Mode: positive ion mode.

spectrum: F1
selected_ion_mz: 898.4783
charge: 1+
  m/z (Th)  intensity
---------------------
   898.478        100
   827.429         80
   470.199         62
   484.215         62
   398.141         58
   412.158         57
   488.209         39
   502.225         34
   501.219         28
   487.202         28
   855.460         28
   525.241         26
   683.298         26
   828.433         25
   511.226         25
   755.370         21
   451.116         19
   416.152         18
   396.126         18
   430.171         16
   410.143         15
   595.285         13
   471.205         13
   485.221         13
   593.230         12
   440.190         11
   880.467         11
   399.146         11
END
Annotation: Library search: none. No formula scored well. Mass differences fit H2O to 880.467. It comes off at 704 s.

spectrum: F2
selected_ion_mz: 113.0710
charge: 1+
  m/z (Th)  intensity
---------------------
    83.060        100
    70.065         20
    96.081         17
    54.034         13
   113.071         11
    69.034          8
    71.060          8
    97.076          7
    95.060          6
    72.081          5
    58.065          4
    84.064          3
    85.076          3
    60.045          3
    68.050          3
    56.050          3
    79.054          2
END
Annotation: Likely formula C5H8N2O ([M+H]+, ion C5H9N2O+). Confidence 0.76. It comes off at 700 s.
Peak assignments: 113.071 precursor; 95.060 C5H7N2+ loss of H2O; 83.060 C4H7N2+ loss of CH2O; 71.060 C3H7N2+ loss of C2H2O; 70.065 C4H8N+ loss of HNCO; 69.034 C4H5O+ loss of CH4N2; 54.034 C3H4N+ loss of C2H5NO

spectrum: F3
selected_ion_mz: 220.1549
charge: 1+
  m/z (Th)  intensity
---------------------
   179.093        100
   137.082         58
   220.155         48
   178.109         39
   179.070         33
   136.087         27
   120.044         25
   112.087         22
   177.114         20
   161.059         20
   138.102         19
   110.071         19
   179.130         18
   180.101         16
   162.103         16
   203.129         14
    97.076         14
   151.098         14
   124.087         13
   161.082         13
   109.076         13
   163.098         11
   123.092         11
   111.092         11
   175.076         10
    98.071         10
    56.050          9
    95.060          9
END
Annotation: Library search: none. No formula scored well. Mass differences fit NH3 to 203.129, C3H6 to 178.109, C3H9N to 161.082. Small ions: 163.098 C8H11N4+, 162.103 C9H12N3+, 151.098 C7H11N4+, 138.102 C7H12N3+, 137.082 C6H9N4+, 136.087 C7H10N3+, 124.087 C6H10N3+, 123.092 C7H11N2+, 112.087 C5H10N3+, 111.092 C6H11N2+, 110.071 C5H8N3+, 109.076 C6H9N2+, 98.071 C4H8N3+, 97.076 C5H9N2+, 95.060 C5H7N2+, 56.050 C3H6N+. Possible markers: 110.071 (histidine immonium). It comes off at 698 s.

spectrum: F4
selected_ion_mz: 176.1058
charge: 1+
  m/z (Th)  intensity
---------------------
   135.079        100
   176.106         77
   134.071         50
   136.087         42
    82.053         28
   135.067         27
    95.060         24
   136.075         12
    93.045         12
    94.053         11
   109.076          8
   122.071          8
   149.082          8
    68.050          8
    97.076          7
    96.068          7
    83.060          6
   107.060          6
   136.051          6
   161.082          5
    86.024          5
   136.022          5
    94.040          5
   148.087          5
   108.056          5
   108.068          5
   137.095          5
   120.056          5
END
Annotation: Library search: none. No formula scored well. Small ions: 161.082 C8H9N4+, 149.082 C7H9N4+, 136.087 C7H10N3+, 135.067 C6H7N4+, 134.071 C7H8N3+, 122.071 C6H8N3+, 109.076 C6H9N2+, 107.060 C6H7N2+, 68.050 C4H6N+. It comes off at 705 s.

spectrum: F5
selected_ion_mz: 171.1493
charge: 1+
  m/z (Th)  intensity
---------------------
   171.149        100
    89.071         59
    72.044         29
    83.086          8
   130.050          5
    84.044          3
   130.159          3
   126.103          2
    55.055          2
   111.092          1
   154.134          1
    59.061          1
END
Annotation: Likely formula C9H18N2O ([M+H]+, ion C9H19N2O+). Confidence 0.90. It comes off at 696 s.
Peak assignments: 171.149 precursor; 89.071 C3H9N2O+ loss of C6H10; 84.044 C4H6NO+ loss of C5H13N; 83.086 C6H11+ loss of C3H8N2O; 72.044 C3H6NO+ loss of C6H13N
Possible structures for C9H18N2O [M+H]+ (probability): 3-Cyclohexyl-1,1-dimethylurea, CN(C)C(=O)NC1CCCCC1 25%; not listed 75%

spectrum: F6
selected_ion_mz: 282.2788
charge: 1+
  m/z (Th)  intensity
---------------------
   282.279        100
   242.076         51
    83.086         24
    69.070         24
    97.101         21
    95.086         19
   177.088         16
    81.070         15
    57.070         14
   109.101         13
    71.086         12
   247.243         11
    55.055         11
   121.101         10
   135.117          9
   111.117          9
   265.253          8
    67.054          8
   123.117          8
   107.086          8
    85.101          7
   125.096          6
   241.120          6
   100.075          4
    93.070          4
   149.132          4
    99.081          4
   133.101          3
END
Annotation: Composition C18H36NO+; not identified further. Class: Fatty Acyls. Confidence 0.99. It comes off at 695 s.
Peak assignments: 282.279 precursor; 265.253 C18H33O+ loss of NH3; 247.243 C18H31+ loss of H2O + NH3; 149.132 C11H17+; 135.117 C10H15+; 133.101 C10H13+; 125.096 C8H13O+; 123.117 C9H15+; 121.101 C9H13+; 111.117 C8H15+; 109.101 C8H13+; 107.086 C8H11+; 100.075 C5H10NO+; 99.081 C6H11O+; 97.101 C7H13+; 95.086 C7H11+; 93.070 C7H9+; 85.101 C6H13+; 83.086 C6H11+; 81.070 C6H9+; 71.086 C5H11+; 69.070 C5H9+; 67.054 C5H7+; 57.070 C4H9+; 55.055 C4H7+

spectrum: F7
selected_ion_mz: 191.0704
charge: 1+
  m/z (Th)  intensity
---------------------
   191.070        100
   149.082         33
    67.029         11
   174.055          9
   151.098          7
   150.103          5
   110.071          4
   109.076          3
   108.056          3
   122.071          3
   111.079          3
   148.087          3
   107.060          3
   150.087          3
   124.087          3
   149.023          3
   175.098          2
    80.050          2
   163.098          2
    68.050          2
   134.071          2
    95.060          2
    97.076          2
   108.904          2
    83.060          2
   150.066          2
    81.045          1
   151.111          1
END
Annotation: Tentative composition C11H11O3+. Another ion of the same compound would help confirm this. It comes off at 710 s.

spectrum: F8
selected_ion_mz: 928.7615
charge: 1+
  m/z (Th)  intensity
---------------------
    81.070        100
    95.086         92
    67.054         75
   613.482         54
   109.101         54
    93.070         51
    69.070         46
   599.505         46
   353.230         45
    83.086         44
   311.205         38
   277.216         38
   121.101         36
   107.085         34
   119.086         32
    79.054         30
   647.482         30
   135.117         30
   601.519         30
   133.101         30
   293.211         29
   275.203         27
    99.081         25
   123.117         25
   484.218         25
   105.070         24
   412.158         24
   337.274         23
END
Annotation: Tentative composition C57H102NO8+. It comes off at 706 s.
Peak assignments: 613.482 C39H65O5+; 601.519 C39H69O4+; 599.505 C39H67O4+; 337.274 C21H37O3+; 293.211 C18H29O3+; 277.216 C18H29O2+; 135.117 C10H15+; 133.101 C10H13+; 123.117 C9H15+; 121.101 C9H13+; 119.086 C9H11+; 109.101 C8H13+; 107.085 C8H11+; 105.070 C8H9+; 99.081 C6H11O+; 95.086 C7H11+; 93.070 C7H9+; 83.086 C6H11+; 81.070 C6H9+; 79.054 C6H7+; 69.070 C5H9+; 67.054 C5H7+

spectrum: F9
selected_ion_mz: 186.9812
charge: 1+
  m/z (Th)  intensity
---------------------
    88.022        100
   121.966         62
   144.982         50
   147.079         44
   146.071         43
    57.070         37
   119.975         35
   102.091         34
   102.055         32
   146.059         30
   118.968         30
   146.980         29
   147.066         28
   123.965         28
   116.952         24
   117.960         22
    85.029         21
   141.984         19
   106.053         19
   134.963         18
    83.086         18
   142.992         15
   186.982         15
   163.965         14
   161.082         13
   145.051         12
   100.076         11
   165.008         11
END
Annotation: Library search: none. No formula scored well. Mass differences fit CO2 to 142.992. It comes off at 703 s.

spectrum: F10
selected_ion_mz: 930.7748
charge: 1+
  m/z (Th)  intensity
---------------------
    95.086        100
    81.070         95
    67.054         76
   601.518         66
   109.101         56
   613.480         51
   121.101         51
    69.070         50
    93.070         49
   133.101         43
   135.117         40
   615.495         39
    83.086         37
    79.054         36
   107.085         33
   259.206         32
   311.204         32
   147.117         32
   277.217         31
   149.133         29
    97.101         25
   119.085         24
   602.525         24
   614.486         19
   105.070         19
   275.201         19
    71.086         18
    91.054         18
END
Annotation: Likely formula C57H100O8 ([M+NH4]+, ion C57H104NO8+). Confidence 0.87. It comes off at 696 s.
Peak assignments: 602.525 C39H70O4+•; 601.518 C39H69O4+; 277.217 C18H29O2+; 275.201 C18H27O2+; 259.206 C18H27O+; 149.133 C11H17+; 147.117 C11H15+; 135.117 C10H15+; 133.101 C10H13+; 121.101 C9H13+; 119.085 C9H11+; 109.101 C8H13+; 107.085 C8H11+; 105.070 C8H9+; 97.101 C7H13+; 95.086 C7H11+; 93.070 C7H9+; 91.054 C7H7+; 83.086 C6H11+; 81.070 C6H9+; 79.054 C6H7+; 71.086 C5H11+; 69.070 C5H9+; 67.054 C5H7+

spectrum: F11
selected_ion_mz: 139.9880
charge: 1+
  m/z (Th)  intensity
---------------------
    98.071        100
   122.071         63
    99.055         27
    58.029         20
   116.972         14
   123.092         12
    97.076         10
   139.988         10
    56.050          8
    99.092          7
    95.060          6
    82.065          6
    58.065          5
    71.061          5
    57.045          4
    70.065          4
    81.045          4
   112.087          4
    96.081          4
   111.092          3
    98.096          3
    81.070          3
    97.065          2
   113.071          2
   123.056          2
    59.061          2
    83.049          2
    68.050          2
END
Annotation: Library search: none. No formula scored well. It comes off at 704 s.

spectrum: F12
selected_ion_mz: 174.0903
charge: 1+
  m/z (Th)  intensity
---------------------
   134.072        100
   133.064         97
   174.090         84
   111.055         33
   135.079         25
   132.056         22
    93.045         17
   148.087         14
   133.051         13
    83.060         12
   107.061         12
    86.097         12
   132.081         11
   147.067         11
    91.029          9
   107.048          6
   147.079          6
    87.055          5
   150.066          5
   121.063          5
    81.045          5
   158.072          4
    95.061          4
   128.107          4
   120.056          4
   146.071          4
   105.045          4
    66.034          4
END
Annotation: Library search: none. No formula scored well. Small ions: 147.067 C7H7N4+, 134.072 C7H8N3+, 133.051 C6H5N4+, 132.081 C9H10N+, 132.056 C7H6N3+, 107.061 C6H7N2+, 86.097 C5H12N+. It comes off at 707 s.

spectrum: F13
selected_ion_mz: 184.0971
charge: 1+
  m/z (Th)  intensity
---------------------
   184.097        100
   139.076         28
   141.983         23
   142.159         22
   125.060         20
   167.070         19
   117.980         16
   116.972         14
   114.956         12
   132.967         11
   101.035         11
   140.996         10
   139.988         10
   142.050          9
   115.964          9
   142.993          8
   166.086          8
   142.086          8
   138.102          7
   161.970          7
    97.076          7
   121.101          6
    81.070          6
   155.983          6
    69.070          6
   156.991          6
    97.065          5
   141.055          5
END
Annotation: Composition C9H14NO3+; not identified further. It comes off at 710 s.

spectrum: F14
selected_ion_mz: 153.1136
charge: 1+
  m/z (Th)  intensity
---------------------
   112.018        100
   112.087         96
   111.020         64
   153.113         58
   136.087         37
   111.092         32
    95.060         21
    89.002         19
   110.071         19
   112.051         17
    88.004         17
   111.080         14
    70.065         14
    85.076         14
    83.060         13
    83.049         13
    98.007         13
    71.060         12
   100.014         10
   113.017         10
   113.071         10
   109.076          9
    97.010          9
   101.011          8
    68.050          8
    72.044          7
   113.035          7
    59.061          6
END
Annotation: Composition C7H13N4+; not identified further. Confidence 0.97. It comes off at 711 s.
Peak assignments: 153.113 precursor; 136.087 C7H10N3+ loss of NH3; 112.087 C5H10N3+ loss of C2H3N; 111.092 C6H11N2+ loss of CH2N2; 110.071 C5H8N3+ loss of C2H5N; 109.076 C6H9N2+ loss of CH4N2; 95.060 C5H7N2+ loss of C2H6N2; 85.076 C4H9N2+ loss of C3H4N2; 83.060 C4H7N2+ loss of C3H6N2; 71.060 C3H7N2+ loss of C4H6N2; 70.065 C4H8N+ loss of C3H5N3; 68.050 C4H6N+ loss of C3H7N3; 59.061 C2H7N2+ loss of C5H6N2

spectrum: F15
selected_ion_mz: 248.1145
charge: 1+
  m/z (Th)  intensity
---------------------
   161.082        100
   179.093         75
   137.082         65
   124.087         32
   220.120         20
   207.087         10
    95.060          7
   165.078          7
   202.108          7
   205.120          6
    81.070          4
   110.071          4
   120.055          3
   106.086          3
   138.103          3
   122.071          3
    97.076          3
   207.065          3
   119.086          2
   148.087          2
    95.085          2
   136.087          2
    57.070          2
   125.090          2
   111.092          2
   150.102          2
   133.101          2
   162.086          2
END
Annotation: Tentative composition C11H14N5O2+. Confidence 0.61. It comes off at 702 s.
Peak assignments: 220.120 C10H14N5O+ loss of CO; 207.087 C9H11N4O2+ loss of C2H3N; 202.108 C10H12N5+ loss of CH2O2; 179.093 C8H11N4O+ loss of C3H3NO; 165.078 C7H9N4O+ loss of C4H5NO; 161.082 C8H9N4+ loss of C3H5NO2; 137.082 C6H9N4+; 124.087 C6H10N3+; 95.060 C5H7N2+

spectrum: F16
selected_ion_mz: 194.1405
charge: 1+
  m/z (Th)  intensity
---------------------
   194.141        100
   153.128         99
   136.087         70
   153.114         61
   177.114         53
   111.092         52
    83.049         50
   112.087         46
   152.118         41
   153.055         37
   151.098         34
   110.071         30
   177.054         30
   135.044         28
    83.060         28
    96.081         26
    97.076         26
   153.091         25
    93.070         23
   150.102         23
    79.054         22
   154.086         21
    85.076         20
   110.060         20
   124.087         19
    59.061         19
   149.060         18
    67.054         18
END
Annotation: Tentative composition C9H16N5+. This scan alone may not settle the call. Confidence 0.86. It comes off at 703 s.
Peak assignments: 194.141 precursor; 153.114 C7H13N4+ loss of C2H3N; 152.118 C8H14N3+ loss of CH2N2; 151.098 C7H11N4+ loss of C2H5N; 150.102 C8H12N3+ loss of CH4N2; 136.087 C7H10N3+ loss of C2H6N2; 124.087 C6H10N3+ loss of C3H6N2; 112.087 C5H10N3+ loss of C4H6N2; 111.092 C6H11N2+ loss of C3H5N3; 110.071 C5H8N3+ loss of C4H8N2; 97.076 C5H9N2+ loss of C4H7N3; 96.081 C6H10N+ loss of C3H6N4; 85.076 C4H9N2+; 83.060 C4H7N2+; 79.054 C6H7+; 67.054 C5H7+; 59.061 C2H7N2+

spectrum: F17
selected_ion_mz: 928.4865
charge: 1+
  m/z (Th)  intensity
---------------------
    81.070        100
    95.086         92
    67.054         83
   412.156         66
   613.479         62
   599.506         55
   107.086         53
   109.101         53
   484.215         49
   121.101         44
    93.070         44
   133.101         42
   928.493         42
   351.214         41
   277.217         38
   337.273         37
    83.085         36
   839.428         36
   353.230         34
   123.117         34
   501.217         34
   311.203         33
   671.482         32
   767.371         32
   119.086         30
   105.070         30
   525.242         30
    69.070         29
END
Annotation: Tentative composition C46H74NO18+. This scan alone may not settle the call. Confidence 0.63. It comes off at 696 s.
Peak assignments: 928.493 precursor; 839.428 C42H65NO16+•; 767.371 C35H59O18+; 599.506 C42H65NO+•; 525.242 C22H39NO13+•; 501.217 C20H37O14+; 337.273 C21H37O3+; 277.217 C18H29O2+; 133.101 C10H13+; 123.117 C9H15+; 121.101 C9H13+; 119.086 C9H11+; 109.101 C8H13+; 107.086 C8H11+; 105.070 C8H9+; 95.086 C7H11+; 93.070 C7H9+; 83.085 C6H11+; 81.070 C6H9+; 69.070 C5H9+; 67.054 C5H7+

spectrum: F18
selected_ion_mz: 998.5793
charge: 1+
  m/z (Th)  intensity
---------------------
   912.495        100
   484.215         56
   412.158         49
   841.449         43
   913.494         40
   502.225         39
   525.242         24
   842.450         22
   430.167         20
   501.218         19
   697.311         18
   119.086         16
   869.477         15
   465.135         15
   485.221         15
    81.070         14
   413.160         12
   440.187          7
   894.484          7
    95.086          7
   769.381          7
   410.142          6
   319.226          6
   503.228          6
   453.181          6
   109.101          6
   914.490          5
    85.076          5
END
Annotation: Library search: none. No formula scored well. Small ions: 119.086 C9H11+, 109.101 C8H13+, 95.086 C7H11+, 85.076 C4H9N2+, 81.070 C6H9+. It comes off at 697 s.

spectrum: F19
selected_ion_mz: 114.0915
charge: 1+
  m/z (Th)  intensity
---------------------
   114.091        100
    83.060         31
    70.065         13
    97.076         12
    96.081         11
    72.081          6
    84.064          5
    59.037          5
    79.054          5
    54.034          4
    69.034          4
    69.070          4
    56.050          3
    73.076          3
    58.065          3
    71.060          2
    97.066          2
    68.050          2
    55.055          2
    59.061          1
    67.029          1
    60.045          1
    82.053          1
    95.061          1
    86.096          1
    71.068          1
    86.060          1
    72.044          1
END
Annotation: Likely formula C6H11NO ([M+H]+, ion C6H12NO+). Confidence 0.80. It comes off at 704 s.
Peak assignments: 114.091 precursor; 96.081 C6H10N+ loss of H2O; 79.054 C6H7+ loss of H2O + NH3; 72.081 C4H10N+ loss of C2H2O; 70.065 C4H8N+ loss of C2H4O; 69.070 C5H9+ loss of CH3NO; 69.034 C4H5O+ loss of C2H7N; 68.050 C4H6N+ loss of C2H6O; 58.065 C3H8N+ loss of C3H4O; 56.050 C3H6N+ loss of C3H6O; 55.055 C4H7+ loss of C2H5NO; 54.034 C3H4N+ loss of C3H8O
Possible structures for C6H11NO [M+H]+ (probability): Caprolactam, OC1=NCCCCC1 41%; 3-iminohexan-2-one, CCCC(=N)C(C)=O 4%; not listed 55%

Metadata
Acquired on: Q Exactive
Method: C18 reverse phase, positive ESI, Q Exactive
Run type: blank
Project: Chemical and Genetic Fungal Diversity
